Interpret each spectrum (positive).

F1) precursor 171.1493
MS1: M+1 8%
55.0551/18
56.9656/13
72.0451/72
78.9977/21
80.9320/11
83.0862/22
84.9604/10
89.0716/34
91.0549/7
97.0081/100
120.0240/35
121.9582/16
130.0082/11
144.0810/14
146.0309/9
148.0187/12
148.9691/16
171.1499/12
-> Likely formula C9H18N2O ([M+H]+, ion C9H19N2O+). Much of the strong signal is not assigned to this ion. Eluted at 5.7 min. Collision energy 55.

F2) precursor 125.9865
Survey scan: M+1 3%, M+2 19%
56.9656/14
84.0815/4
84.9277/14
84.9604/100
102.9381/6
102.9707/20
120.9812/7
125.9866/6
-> Reads as calcium adduct ion (CaC3H4NO2+). Eluted at 5.7 min. Collision energy 55.

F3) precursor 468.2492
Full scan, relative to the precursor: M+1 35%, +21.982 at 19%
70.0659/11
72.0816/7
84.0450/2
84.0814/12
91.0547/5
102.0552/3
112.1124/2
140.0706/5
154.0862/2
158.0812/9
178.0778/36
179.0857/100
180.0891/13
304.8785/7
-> Likely formula C26H33N3O5 ([M+H]+, ion C26H34N3O5+). Eluted at 5.7 min. Collision energy 55.
Fragment ions: m/z 70.0659 C4H8N+; m/z 72.0816 C4H10N+; m/z 84.0814 C5H10N+; m/z 91.0547 C7H7+; m/z 140.0706 C7H10NO2+; m/z 158.0812 C7H12NO3+; m/z 178.0778 C14H10+•; m/z 179.0857 C14H11+

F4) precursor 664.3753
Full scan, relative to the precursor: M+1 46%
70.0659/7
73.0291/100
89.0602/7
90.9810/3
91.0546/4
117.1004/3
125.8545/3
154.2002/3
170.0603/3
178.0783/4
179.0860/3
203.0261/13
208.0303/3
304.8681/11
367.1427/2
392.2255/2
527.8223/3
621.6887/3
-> Likely formula C28H54O16 ([M+NH4]+, ion C28H58NO16+). Likely class: Carboxylic acids and derivatives. This scan alone may not settle the call. Eluted at 5.7 min. Collision energy 55.
Chance of each structure for C28H54O16 [M+NH4]+: O=C(O)CCOCCOCCOCCOCCOCCOCCOCCOCCOCCOCCOCCOCCC(=O)O, p=20%; O=COCCOCCOCCOCCOCCOCCOCCOCCOCCOCCOCCOCCOCCOC=O (in silico), p=4%; not listed, p=76%
Fragment ions: m/z 73.0291 C3H5O2+; m/z 89.0602 C4H9O2+

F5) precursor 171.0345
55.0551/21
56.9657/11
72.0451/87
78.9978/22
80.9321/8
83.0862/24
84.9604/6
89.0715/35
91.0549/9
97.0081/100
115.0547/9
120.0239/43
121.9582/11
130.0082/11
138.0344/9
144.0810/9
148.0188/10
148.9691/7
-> Low-mass fragments fit 91.0549 C7H7+. The spectrum may be mixed. Eluted at 5.7 min. Collision energy 55.

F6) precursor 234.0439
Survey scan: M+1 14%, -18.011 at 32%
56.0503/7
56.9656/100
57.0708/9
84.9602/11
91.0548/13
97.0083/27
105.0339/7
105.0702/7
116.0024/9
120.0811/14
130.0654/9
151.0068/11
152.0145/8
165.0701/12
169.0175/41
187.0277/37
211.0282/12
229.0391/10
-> Reads as calcium adduct ion (CaC10H12NO3+). Eluted at 5.7 min. Collision energy 55.

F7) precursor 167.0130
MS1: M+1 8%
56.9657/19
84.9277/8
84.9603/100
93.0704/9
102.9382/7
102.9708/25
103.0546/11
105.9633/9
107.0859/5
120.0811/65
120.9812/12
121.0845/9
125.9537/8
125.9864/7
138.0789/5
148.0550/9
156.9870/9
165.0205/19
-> Unknown. Eluted at 5.7 min. Collision energy 55.

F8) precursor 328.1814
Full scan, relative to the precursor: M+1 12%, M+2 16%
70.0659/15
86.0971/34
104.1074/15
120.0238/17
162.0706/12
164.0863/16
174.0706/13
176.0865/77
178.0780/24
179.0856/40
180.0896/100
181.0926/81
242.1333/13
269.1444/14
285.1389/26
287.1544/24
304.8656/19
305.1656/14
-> Low-mass fragments fit 104.1074 C5H14NO+, 86.0971 C5H12N+, 70.0659 C4H8N+. Often a marker: 86.0971 (leucine or isoleucine immonium); isomers are possible. Eluted at 5.7 min. Collision energy 55.

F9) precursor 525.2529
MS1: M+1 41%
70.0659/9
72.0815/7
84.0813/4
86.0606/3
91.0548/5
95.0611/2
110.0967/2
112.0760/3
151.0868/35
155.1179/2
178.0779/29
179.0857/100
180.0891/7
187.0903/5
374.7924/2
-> Low-mass fragments fit 72.0815 C4H10N+, 70.0659 C4H8N+. Eluted at 5.7 min. Collision energy 55.

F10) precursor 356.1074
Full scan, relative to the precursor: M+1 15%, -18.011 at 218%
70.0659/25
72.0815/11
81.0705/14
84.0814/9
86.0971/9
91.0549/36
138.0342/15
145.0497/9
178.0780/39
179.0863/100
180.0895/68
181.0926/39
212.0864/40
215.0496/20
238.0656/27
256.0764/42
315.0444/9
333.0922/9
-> Low-mass fragments fit 91.0549 C7H7+, 86.0971 C5H12N+, 84.0814 C5H10N+, 81.0705 C6H9+, 72.0815 C4H10N+, 70.0659 C4H8N+. Often a marker: 91.0549 (benzyl or tropylium), 70.0659 (proline immonium); isomers are possible. Eluted at 5.7 min. Collision energy 55.

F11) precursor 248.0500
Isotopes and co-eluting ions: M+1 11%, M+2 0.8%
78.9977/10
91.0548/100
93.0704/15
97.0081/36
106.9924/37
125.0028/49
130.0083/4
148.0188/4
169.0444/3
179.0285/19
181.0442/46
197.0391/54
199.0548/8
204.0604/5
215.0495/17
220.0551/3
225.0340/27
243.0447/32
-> Low-mass fragments fit 93.0704 C7H9+, 91.0548 C7H7+. Often a marker: 91.0548 (benzyl or tropylium); isomers are possible. Eluted at 5.8 min. Collision energy 55.

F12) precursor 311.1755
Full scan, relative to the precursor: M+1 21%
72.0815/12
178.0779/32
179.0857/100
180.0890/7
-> [M+H]+ of C19H22N2O2; a weak lead is NCCCCNC(=O)OCC1c2ccccc2-c2ccccc21 or something close to it. Likely class: Fluorenes. Eluted at 5.8 min. Collision energy 55.
Chance of each structure for C19H22N2O2 [M+H]+: NCCCCNC(=O)OCC1c2ccccc2-c2ccccc21, p=46%; not listed, p=54%
Fragment ions: m/z 72.0815 C4H10N+; m/z 178.0779 C14H10+•; m/z 179.0857 C14H11+

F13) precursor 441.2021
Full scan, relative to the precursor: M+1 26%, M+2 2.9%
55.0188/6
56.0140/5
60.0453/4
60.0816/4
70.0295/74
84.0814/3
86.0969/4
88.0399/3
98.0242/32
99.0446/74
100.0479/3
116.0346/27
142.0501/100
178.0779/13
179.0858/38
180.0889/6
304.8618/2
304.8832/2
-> Tentative composition C24H29N2O6+. Eluted at 5.8 min. Collision energy 55.
Chance of each structure for C24H29N2O6 [M]+: C[N+](C)(C)CCOC(=O)CCNC(=O)OC(=O)OCC1c2ccccc2-c2ccccc21 (in silico), p=15%; not listed, p=85%
Fragment ions: m/z 55.0188 C3H3O+; m/z 56.0140 C2H2NO+; m/z 60.0453 C2H6NO+; m/z 60.0816 C3H10N+; m/z 70.0295 C3H4NO+; m/z 98.0242 C4H4NO2+; m/z 99.0446 C5H7O2+; m/z 116.0346 C4H6NO3+; m/z 142.0501 C6H8NO3+; m/z 178.0779 C14H10+•; m/z 179.0858 C14H11+

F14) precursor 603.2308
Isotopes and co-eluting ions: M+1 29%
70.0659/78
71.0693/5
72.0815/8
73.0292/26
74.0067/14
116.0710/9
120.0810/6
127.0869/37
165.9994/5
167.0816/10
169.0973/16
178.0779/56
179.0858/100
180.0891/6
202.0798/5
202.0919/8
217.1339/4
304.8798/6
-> Low-mass fragments fit 127.0869 C6H11N2O+, 120.0810 C8H10N+, 116.0710 C5H10NO2+, 73.0292 C3H5O2+, 72.0815 C4H10N+, 70.0659 C4H8N+. Often a marker: 70.0659 (proline immonium); isomers are possible. Eluted at 5.8 min. Collision energy 55.

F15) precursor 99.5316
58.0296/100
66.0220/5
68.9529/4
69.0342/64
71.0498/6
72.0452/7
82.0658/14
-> Unassigned. The spectrum may be mixed. Eluted at 5.8 min. Collision energy 55.

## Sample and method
Sample origin: Bacteroides fragilis
Mass spectrometer: Thermo Q-Exactive HF
Study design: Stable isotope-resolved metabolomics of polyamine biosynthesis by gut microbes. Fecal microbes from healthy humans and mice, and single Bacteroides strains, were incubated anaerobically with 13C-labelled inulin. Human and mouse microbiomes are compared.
Treatment: 13C-labelled inulin tracer
Time: 24 h
Material: microbial cells
Method: Fmoc-derivatization-LC-HRMS
Strain: ATCC 25285
Study: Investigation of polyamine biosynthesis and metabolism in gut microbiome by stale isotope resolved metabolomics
